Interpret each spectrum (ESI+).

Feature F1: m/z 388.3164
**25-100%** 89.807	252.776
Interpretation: Ion formula probably C20H42N3O4+. This ion alone may not settle the call. Some main peaks are unassigned, so the spectrum may be mixed. The spectrum may be mixed. RT 72 s. Collision energy 50.

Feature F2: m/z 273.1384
**25-100%** 79.911	95.931	167.073 [C12H9N+•]	180.081 [C13H10N+ (loss of C6H7N)]	204.025	273.138 [C19H17N2+ (precursor)]
Interpretation: Ion formula probably C19H17N2+. This scan alone may not settle the call. RT 73 s. Collision energy 50.
Ranked candidates for C19H16N2 [M+H]+: N,N'-diphenylbenzenecarboximidamide, c1ccc(N=C(Nc2ccccc2)c2ccccc2)cc1 (12%); something else (88%)

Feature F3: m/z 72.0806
**25-100%** 55.054 [C4H7+ (loss of NH3)]	72.081 [C4H10N+ (precursor)]
**5-25%** 44.049 [C2H6N+ (loss of C2H4)]
Interpretation: Ion C4H10N+, likely [M+H]+ of C4H9N; structure open. RT 71 s. Collision energy 50.
Ranked candidates for C4H9N [M+H]+: Pyrrolidine, C1CCNC1 (18%); butan-1-imine, CCCC=N (3%); something else (79%)

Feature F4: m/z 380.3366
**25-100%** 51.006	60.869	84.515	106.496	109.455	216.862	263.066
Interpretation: Ion formula probably C20H46NO5+. This ion alone may not settle the call. Some main peaks are unassigned, so the spectrum may be mixed. RT 73 s. Collision energy 50.

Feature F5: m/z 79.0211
**25-100%** 79.021 [C2H7OS+ (precursor)]
**5-25%** 61.011 [C2H5S+ (loss of H2O)]	63.998
**0-5%** 42.034	62.018	62.990 [CH3OS+ (loss of CH4)]
Interpretation: [M+H]+ of C2H6OS, probably Dimethyl sulfoxide, C[S+](C)[O-]. RT 74 s. Collision energy 50.
Ranked candidates for C2H6OS [M+H]+: Dimethyl sulfoxide, C[S+](C)[O-] (77%); something else (23%)

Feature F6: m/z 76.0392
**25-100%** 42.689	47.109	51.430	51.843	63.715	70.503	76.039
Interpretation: Ion formula probably C2H6NO2+. This scan alone may not settle the call. Some main peaks are unassigned, so the spectrum may be mixed. RT 75 s. Collision energy 50.

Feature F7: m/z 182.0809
**25-100%** 150.055 [C8H8NO2+ (loss of CH4O)]
**5-25%** 49.174	60.331	87.984	94.065 [C6H8N+ (loss of C3H4O3)]	94.791
Interpretation: Ion C9H12NO3+, likely [M+H]+ of C9H11NO3; structure open. RT 73 s. Collision energy 50.
Ranked candidates for C9H11NO3 [M+H]+: methyl 3-amino-2-methoxybenzoate, COC(=O)c1cccc(N)c1OC (24%); methyl 6-amino-2-hydroxy-3-methylbenzoate, COC(=O)c1c(N)ccc(C)c1O (3%); something else (73%)

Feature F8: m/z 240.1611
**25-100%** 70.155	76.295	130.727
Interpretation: Ion formula probably C10H24NO5+. The selected precursor is its M+2 isotope peak. The spectrum may be mixed. RT 73 s. Collision energy 50.

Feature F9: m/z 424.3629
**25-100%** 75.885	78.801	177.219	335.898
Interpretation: Ion formula probably C22H50NO6+. This scan alone may not settle the call. Some main peaks are unassigned, so the spectrum may be mixed. RT 72 s. Collision energy 50.

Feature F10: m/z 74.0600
**25-100%** 46.065 [C2H8N+ (loss of CO)]
**5-25%** 42.034 [C2H4N+ (loss of CH4O)]	57.070	74.060 [C3H8NO+ (precursor)]
Interpretation: Ion C3H8NO+, likely [M+H]+ of C3H7NO; structure open. The spectrum may be mixed. RT 74 s. Collision energy 50.
Ranked candidates for C3H7NO [M+H]+: Dimethylformamide, CN(C)C=O (38%); N-Methylacetamide, CNC(C)=O (9%); 2-methyloxiran-2-amine, CC1(N)CO1 (6%); something else (47%)

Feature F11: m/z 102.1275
**25-100%** 102.128 [C6H16N+ (precursor)]
**5-25%** 58.065 [C3H8N+ (loss of C3H8)]	74.096 [C4H12N+ (loss of C2H4)]	89.846
Interpretation: Ion C6H16N+, likely [M+H]+ of C6H15N; structure open. RT 74 s. Collision energy 50.
Ranked candidates for C6H15N [M+H]+: Triethylamine, CCN(CC)CC (45%); something else (55%)

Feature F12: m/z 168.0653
**25-100%** 45.412	60.738	150.055 [C8H8NO2+ (loss of H2O)]
Interpretation: Ion C8H10NO3+, likely [M+H]+ of C8H9NO3; structure open. Class: Pyridines and derivatives. This scan alone may not settle the call. The spectrum may be mixed. RT 72 s. Collision energy 50.
Ranked candidates for C8H9NO3 [M+H]+: Pyridoxal, Cc1ncc(CO)c(C=O)c1O (13%); something else (87%)

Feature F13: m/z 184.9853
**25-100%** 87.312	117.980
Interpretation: Reads as inorganic or metal-containing ion. This scan alone may not settle the call. RT 72 s. Collision energy 50.

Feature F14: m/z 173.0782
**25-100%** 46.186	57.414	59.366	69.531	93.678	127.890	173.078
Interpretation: Composition C6H14NaO4+; not identified further. This ion alone may not settle the call. Some main peaks are unassigned, so the spectrum may be mixed. RT 73 s. Collision energy 50.

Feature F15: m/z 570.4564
**25-100%** 89.060 [C4H9O2+]	91.989	181.231	300.771
Interpretation: [M+NH4]+ of C29H60O9; a weak lead is CCCCCCCCCCCCCOCCOCCOCCOCCOCCOCCOCCOCCO or something close to it. This scan alone may not settle the call. RT 74 s. Collision energy 50.

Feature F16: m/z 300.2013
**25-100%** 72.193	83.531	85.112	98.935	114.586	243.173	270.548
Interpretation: Composition C12H30NO7+; not identified further. This scan alone may not settle the call. Some main peaks are unassigned, so the spectrum may be mixed. RT 74 s. Collision energy 50.

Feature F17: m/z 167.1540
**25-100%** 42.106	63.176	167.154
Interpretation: Ion formula probably C10H19N2+. This scan alone may not settle the call. RT 71 s. Collision energy 50.

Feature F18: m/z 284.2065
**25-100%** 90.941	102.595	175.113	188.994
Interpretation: Ion formula probably C12H30NO6+. This scan alone may not settle the call. Some main peaks are unassigned, so the spectrum may be mixed. RT 74 s. Collision energy 50.

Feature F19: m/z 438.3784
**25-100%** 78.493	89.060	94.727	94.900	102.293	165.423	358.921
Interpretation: Composition C23H52NO6+; not identified further. This scan alone may not settle the call. Some main peaks are unassigned, so the spectrum may be mixed. RT 73 s. Collision energy 50.

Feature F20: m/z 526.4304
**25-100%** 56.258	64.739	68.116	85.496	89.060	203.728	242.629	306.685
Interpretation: Composition C27H60NO8+; not identified further. This scan alone may not settle the call. Some main peaks are unassigned, so the spectrum may be mixed. RT 75 s. Collision energy 50.

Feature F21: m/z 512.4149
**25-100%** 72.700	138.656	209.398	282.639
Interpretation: Ion formula probably C26H58NO8+. This scan alone may not settle the call. Some main peaks are unassigned, so the spectrum may be mixed. RT 71 s. Collision energy 50.

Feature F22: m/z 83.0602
**25-100%** 42.034 [C2H4N+ (loss of C2H3N)]
**5-25%** 83.060 [C4H7N2+ (precursor)]
Interpretation: Composition C4H7N2+; not identified further. This scan alone may not settle the call. RT 74 s. Collision energy 50.

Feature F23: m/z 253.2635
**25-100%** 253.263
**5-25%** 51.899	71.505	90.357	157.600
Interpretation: Ion formula probably C16H33N2+. This scan alone may not settle the call. RT 75 s. Collision energy 50.

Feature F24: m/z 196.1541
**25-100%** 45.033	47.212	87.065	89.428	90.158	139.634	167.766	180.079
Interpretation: Composition C8H22NO4+; not identified further. This scan alone may not settle the call. Some main peaks are unassigned, so the spectrum may be mixed. RT 72 s. Collision energy 50.

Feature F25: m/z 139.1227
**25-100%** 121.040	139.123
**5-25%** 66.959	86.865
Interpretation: Ion formula probably C8H15N2+. RT 72 s. Collision energy 50.

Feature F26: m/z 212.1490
**25-100%** 58.065 [C3H8N+]	74.822
Interpretation: Ion formula probably C8H22NO5+. This scan alone may not settle the call. RT 74 s. Collision energy 50.

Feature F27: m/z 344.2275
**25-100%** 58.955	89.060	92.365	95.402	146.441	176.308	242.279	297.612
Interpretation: [M+NH4]+ of C14H30O8, probably heptaethylene glycol, OCCOCCOCCOCCOCCOCCOCCO. Some main peaks are unassigned, so the spectrum may be mixed. The spectrum may be mixed. RT 73 s. Collision energy 50.

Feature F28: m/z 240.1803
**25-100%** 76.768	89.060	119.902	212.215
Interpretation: Composition C10H26NO5+; not identified further. This scan alone may not settle the call. Some main peaks are unassigned, so the spectrum may be mixed. RT 72 s. Collision energy 50.

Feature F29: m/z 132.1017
**25-100%** 86.096 [C5H12N+ (loss of CH2O2)]
**5-25%** 42.808	47.639	56.084	71.468	88.075 [C4H10NO+ (loss of C2H4O)]
Interpretation: Ion C6H14NO2+, likely [M+H]+ of C6H13NO2; structure open. Class: Carboxylic acids and derivatives. RT 74 s. Collision energy 50.
Ranked candidates for C6H13NO2 [M+H]+: Isoleucine, CCC(C)C(N)C(=O)O (14%); Leucine, CC(C)CC(N)C(=O)O (4%); something else (82%)

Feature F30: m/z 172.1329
**25-100%** 40.699	44.311	57.218	66.088	67.054 [C5H7+]	109.102 [C8H13+ (loss of CH5NO2)]
Interpretation: Composition C9H18NO2+; not identified further. RT 71 s. Collision energy 50.

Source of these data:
Acquired on: Thermo Orbitrap Exploris 240
Sample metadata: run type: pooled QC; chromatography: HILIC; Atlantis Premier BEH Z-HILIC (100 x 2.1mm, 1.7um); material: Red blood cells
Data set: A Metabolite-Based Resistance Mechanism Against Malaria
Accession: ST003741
